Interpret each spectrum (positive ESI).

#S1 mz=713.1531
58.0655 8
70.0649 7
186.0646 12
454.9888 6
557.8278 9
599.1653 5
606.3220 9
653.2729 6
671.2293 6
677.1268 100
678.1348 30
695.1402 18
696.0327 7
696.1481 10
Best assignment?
Small ions: 70.0649 C4H8N+, 58.0655 C3H8N+. No confident formula. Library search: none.

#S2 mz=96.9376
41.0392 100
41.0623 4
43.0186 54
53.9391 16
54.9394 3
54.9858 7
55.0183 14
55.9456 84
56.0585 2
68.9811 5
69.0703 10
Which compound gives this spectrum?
Reads as inorganic or metal-containing ion. (p = 0.80).

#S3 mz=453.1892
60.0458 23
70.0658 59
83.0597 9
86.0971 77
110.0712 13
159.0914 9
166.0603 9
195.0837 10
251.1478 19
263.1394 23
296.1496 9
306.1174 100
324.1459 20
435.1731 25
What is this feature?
Losses from the precursor: C5H7NO3 to 324.1459. Small ions: 159.0914 C10H11N2+, 86.0971 C5H12N+, 83.0597 C4H7N2+, 70.0658 C4H8N+. No confident formula. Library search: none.

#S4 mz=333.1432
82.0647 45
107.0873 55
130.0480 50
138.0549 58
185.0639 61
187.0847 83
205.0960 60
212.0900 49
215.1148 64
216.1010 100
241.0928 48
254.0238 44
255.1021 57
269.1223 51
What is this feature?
Ion formula probably C17H21N2O5+. The call may need more than this one scan.

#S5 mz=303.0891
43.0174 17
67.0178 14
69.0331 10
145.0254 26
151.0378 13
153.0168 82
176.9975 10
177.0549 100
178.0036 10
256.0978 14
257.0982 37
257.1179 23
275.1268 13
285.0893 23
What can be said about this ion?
Small ions: 67.0178 C4H3O+, 43.0174 C2H3O+. No confident formula. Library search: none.

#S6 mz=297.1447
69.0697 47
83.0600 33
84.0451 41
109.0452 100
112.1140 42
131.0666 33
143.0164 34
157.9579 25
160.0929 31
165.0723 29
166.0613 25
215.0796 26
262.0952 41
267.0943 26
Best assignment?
Small ions: 84.0451 C4H6NO+, 83.0600 C4H7N2+, 69.0697 C5H9+. No confident formula. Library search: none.

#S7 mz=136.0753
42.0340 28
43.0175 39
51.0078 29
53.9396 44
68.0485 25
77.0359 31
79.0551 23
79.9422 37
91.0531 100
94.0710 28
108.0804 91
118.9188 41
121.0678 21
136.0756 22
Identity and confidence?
Ion formula probably C8H10NO+.

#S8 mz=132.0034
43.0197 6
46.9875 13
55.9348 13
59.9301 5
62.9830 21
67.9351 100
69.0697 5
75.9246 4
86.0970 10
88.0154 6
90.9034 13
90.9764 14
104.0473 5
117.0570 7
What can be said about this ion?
Reads as inorganic or metal-containing ion. (p = 0.80).

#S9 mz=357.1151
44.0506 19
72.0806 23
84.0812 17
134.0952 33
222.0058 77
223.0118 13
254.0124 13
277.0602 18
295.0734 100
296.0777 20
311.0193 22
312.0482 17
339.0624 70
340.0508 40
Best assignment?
Small ions: 84.0812 C5H10N+, 72.0806 C4H10N+. No confident formula. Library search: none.

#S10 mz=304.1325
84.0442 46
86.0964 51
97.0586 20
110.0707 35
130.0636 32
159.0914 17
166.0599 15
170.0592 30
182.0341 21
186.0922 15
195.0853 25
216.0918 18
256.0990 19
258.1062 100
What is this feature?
Small ions: 159.0914 C10H11N2+, 110.0707 C5H8N3+, 86.0964 C5H12N+, 84.0442 C4H6NO+. No confident formula. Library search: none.

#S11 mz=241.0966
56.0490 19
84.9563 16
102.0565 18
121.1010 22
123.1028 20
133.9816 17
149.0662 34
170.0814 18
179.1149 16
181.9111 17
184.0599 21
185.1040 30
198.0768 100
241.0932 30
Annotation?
Ion formula probably C14H13N2O2+. Some main peaks are unassigned, so the spectrum may be mixed.

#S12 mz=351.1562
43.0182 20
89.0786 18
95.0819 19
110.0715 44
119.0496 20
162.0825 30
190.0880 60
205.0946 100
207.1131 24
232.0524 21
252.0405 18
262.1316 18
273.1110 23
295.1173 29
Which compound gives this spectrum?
Losses from the precursor: C6H6 to 273.1110. Small ions: 43.0182 C2H3O+. No confident formula. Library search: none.

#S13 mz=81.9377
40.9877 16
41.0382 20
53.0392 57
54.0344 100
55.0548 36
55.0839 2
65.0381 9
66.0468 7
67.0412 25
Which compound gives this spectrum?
No confident formula. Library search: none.

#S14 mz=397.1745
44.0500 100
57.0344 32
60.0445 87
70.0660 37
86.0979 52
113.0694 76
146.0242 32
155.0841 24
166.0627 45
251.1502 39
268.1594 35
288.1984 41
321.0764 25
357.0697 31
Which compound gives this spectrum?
Small ions: 60.0445 C2H6NO+, 44.0500 C2H6N+. No confident formula. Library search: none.

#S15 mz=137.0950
43.0179 78 C2H3O+ (loss of C7H10)
55.0182 97 C3H3O+ (loss of C6H10)
65.0386 74 C5H5+ (loss of C4H8O)
66.0416 43
67.0551 100 C5H7+ (loss of C4H6O)
81.0340 58 C5H5O+ (loss of C4H8)
81.0697 100 C6H9+ (loss of C3H4O)
91.0549 67 C7H7+ (loss of C2H6O)
92.0483 80
93.0692 55 C7H9+ (loss of C2H4O)
94.0733 47
95.0854 63 C7H11+ (loss of C2H2O)
108.0690 54
109.0848 67
Identity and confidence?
Ion formula probably C9H13O+. (p = 0.78).

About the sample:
Species: Homo sapiens
Mass spectrometer: 6545 Q-TOF LC/MS
Data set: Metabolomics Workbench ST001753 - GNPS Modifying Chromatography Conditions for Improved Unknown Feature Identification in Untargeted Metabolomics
